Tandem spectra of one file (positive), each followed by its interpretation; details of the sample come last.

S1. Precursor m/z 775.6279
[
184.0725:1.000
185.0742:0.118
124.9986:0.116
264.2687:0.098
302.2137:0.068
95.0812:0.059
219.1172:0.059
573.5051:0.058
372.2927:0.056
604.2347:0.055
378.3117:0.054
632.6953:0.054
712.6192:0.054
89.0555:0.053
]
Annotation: Tentative composition C43H88N2O7P+. RT 531 s.
Assigned peaks: 124.9986 = C4HN2O3+; 219.1172 = C17H15+; 264.2687 = C18H34N+; 378.3117 = C20H45NO3P+

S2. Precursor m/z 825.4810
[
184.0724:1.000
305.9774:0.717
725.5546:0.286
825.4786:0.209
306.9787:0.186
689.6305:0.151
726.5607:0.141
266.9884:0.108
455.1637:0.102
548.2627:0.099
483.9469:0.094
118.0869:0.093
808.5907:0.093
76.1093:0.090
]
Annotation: Low-mass fragments fit 118.0869 C5H12NO2+. RT 547 s.

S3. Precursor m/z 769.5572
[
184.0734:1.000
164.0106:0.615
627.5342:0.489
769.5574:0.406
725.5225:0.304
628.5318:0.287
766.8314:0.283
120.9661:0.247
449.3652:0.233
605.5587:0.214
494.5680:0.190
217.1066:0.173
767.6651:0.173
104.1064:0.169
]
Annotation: Low-mass fragments fit 104.1064 C5H14NO+. Often a marker: 104.1064 (choline); isomers are possible. RT 667 s.

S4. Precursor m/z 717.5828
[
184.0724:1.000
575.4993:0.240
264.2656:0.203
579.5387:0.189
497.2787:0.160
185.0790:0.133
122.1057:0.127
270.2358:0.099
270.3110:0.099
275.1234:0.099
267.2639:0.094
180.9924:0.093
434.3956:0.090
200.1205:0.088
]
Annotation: No confident match or formula. RT 700 s.

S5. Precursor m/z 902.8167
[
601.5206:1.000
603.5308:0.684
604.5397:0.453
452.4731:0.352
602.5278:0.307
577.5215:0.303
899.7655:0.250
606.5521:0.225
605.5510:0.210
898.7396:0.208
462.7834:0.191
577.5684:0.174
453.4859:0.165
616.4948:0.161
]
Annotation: Composition C57H108NO6+; not identified further. RT 727 s.

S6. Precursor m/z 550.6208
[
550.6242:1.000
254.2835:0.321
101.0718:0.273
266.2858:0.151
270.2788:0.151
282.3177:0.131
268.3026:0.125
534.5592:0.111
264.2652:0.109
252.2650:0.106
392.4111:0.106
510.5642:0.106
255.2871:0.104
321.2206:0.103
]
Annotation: Low-mass fragments fit 101.0718 C4H9N2O+. RT 741 s.

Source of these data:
Organism listed for the study: Pseudomonas aeruginosa group
Acquired on: maXis
Sample: setting: pH 6; material: sputum culture in artificial CF medium
Title: WinCF pH Experiments
